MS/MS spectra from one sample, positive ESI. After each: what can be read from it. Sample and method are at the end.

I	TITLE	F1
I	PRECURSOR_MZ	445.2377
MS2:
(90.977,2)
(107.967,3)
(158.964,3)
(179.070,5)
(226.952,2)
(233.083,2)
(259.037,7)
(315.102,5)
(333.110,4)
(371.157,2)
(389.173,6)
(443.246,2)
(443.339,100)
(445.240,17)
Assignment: Peaks explained: 389.173 C16H31NaO7P+, 259.037 C8H13NaO6P+. Tentative composition C20H39NaO7P+. Some main peaks are unassigned, so the spectrum may be mixed. Observed at 10.8 min.

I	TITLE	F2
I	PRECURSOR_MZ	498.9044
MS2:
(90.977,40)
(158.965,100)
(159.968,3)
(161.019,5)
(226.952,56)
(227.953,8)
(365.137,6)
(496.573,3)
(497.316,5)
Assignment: Reads as inorganic or metal-containing ion. Estimated probability 0.80. Observed at 11.7 min.

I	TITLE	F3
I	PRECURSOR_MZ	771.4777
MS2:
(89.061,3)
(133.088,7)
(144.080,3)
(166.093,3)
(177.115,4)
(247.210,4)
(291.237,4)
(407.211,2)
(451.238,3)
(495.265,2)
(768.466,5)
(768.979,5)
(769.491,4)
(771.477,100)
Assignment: Small ions: 89.061 C4H9O2+. Commonly read as 89.061 (polyethylene glycol unit), though other structures fit. Formula: undetermined. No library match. Observed at 6.9 min.

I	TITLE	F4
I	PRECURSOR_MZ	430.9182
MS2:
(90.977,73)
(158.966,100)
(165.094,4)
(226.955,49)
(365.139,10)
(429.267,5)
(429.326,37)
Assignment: Likely salt cluster ion: C6H6O12Na7+. Estimated probability 0.84. Observed at 10.7 min.

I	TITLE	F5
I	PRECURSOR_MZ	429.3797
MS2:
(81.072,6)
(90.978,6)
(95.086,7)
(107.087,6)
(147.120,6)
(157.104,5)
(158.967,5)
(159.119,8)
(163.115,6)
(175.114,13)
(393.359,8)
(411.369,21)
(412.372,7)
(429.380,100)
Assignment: Precursor loses H2O to 411.369, 2 H2O to 393.359. Small ions: 107.087 C8H11+, 81.072 C6H9+. Formula candidates: C28H49N2O+ (53% of fragment height). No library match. Observed at 9.4 min.

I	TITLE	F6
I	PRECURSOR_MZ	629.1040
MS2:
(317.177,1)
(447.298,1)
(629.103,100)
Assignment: Reads as inorganic or metal-containing ion. A better scan would help confirm this. Estimated probability 0.62. Observed at 10.7 min.

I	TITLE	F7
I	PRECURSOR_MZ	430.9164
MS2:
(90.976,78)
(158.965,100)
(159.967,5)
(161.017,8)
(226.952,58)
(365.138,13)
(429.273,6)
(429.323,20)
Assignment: Reads as inorganic or metal-containing ion. Estimated probability 0.80. Observed at 11.4 min.

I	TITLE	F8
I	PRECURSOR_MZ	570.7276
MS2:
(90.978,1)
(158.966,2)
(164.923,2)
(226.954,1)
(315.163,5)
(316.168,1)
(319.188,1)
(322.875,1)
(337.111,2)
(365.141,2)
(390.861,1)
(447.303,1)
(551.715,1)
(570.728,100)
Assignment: Reads as inorganic or metal-containing ion. A better scan would help confirm this. Estimated probability 0.65. Observed at 10.0 min.

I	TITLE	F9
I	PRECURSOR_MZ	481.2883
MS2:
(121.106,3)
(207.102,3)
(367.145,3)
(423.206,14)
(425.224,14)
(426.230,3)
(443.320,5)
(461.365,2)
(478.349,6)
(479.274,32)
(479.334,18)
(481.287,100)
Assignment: Precursor loses C4H8 to 425.224. Tentative composition C32H37N2O2+. A better scan would help confirm this. Observed at 8.2 min.

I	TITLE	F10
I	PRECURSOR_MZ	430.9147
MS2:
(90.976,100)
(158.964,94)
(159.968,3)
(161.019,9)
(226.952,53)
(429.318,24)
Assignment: Reads as inorganic or metal-containing ion. Estimated probability 0.80. Observed at 11.9 min.

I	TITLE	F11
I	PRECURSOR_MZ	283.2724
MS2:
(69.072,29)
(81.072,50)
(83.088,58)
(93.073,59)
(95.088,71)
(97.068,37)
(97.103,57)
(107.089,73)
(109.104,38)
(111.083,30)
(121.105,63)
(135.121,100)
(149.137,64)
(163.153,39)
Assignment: Formula: undetermined. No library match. Observed at 7.2 min.

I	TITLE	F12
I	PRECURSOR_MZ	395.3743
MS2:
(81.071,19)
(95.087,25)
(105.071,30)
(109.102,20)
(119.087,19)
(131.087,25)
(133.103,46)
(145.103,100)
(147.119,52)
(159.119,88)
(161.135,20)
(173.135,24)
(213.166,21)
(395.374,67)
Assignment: Small ions: 109.102 C8H13+, 95.087 C7H11+, 81.071 C6H9+. Formula: undetermined. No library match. Observed at 9.2 min.

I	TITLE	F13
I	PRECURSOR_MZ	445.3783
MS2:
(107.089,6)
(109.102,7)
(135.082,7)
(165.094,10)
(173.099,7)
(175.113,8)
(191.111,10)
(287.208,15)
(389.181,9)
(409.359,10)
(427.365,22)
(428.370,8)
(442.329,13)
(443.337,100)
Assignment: Precursor loses H2O to 427.365, 2 H2O to 409.359. Small ions: 109.102 C8H13+. Formula: undetermined. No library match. Observed at 8.3 min.

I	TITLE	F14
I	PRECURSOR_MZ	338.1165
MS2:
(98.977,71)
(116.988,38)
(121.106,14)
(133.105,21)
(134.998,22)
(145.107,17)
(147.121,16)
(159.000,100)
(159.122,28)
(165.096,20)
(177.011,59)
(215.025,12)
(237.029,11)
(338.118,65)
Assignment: Formula candidates: C15H20N3O4S+ (84% of fragment height). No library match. Observed at 7.7 min.

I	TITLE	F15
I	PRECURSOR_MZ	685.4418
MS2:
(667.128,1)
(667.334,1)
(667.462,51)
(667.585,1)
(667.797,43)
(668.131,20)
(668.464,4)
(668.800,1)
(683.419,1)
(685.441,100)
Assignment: Tentative composition C42H63NaO4P+. This ion alone may not settle the call. Some main peaks are unassigned, so the spectrum may be mixed. Observed at 11.3 min.

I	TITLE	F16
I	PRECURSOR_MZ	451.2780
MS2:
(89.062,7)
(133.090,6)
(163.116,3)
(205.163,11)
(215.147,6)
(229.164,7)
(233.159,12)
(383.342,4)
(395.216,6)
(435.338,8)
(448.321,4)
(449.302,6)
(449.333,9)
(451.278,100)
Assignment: Precursor loses C4H8 to 395.216. Formula: undetermined. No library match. Observed at 7.8 min.

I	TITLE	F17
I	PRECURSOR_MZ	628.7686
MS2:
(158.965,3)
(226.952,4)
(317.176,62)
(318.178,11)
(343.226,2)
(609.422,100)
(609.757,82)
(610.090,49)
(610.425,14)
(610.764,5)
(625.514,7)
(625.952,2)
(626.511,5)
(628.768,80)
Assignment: Reads as inorganic or metal-containing ion. A better scan would help confirm this. Estimated probability 0.56. Observed at 10.6 min.

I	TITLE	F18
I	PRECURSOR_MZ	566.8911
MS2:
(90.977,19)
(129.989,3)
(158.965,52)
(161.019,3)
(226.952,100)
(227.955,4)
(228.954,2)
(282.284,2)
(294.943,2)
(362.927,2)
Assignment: Reads as inorganic or metal-containing ion. Estimated probability 0.80. Observed at 11.8 min.

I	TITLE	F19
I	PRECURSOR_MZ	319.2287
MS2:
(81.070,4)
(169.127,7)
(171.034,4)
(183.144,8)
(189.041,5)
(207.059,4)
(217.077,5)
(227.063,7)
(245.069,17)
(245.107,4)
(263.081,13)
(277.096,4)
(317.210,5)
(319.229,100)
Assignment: Tentative composition C18H32NaO3+. This ion alone may not settle the call. Observed at 7.0 min.

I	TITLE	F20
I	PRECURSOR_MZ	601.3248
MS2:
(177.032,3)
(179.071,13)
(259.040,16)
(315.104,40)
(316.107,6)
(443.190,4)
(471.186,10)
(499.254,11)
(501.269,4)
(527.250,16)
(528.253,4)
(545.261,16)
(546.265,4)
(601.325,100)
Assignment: Precursor loses C4H8 to 545.261. Formula candidates: C30H49O12+ (98% of fragment height). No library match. Observed at 8.2 min.

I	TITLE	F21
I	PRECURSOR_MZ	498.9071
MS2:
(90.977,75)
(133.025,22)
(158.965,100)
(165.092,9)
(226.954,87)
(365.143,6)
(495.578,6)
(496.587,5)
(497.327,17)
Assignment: Likely salt cluster ion: C7H3O10F6Na6+. Estimated probability 0.96. Observed at 10.8 min.

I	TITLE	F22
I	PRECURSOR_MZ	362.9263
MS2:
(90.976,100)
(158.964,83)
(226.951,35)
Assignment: Reads as inorganic or metal-containing ion. Estimated probability 0.80. Observed at 12.2 min.

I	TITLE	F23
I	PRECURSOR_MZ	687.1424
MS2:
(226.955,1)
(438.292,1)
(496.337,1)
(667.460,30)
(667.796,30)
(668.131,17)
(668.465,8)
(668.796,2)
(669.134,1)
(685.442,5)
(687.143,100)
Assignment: Reads as inorganic or metal-containing ion. A better scan would help confirm this. Estimated probability 0.66. Observed at 11.4 min.

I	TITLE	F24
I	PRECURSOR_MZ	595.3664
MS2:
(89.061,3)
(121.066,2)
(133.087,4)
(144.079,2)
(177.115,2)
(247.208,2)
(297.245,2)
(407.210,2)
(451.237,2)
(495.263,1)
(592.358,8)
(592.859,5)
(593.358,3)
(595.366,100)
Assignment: Small ions: 89.061 C4H9O2+. Commonly read as 89.061 (polyethylene glycol unit), though other structures fit. Formula: undetermined. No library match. Observed at 7.0 min.

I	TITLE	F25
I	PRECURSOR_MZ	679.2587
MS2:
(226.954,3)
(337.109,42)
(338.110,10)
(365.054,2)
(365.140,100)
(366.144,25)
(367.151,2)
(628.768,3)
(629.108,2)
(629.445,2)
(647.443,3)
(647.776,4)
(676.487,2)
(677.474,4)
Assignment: Formula candidates: C33H43O15+ (64% of fragment height). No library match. Observed at 10.8 min.

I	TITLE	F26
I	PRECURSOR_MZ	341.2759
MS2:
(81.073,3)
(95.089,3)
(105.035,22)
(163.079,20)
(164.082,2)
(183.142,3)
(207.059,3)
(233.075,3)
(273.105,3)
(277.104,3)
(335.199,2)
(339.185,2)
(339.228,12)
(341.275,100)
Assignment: Formula: undetermined. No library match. Observed at 7.1 min.

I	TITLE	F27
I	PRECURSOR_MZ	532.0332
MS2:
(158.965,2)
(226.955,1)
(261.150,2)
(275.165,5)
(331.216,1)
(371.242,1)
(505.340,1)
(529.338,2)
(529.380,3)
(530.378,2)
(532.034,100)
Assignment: Reads as inorganic or metal-containing ion. A better scan would help confirm this. Estimated probability 0.71. Observed at 9.7 min.

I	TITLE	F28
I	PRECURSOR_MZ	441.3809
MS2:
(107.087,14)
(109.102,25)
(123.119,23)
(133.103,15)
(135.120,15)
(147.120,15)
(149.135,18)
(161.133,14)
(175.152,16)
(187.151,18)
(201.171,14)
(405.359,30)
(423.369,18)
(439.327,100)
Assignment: Precursor loses H2O to 423.369, 2 H2O to 405.359. Small ions: 109.102 C8H13+, 107.087 C8H11+. Formula: undetermined. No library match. Observed at 8.3 min.

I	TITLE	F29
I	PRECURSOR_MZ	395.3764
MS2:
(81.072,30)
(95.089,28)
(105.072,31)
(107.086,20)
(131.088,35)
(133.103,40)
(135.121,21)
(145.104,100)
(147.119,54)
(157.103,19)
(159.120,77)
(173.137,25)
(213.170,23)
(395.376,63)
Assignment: Small ions: 107.086 C8H11+. Formula: undetermined. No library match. Observed at 7.9 min.

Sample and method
Organism: Homo sapiens
Instrument: impact
Run details: material: Urine; method: C18 RP-UHPLC, positive mode, Bruker Maxis Impact
Dataset: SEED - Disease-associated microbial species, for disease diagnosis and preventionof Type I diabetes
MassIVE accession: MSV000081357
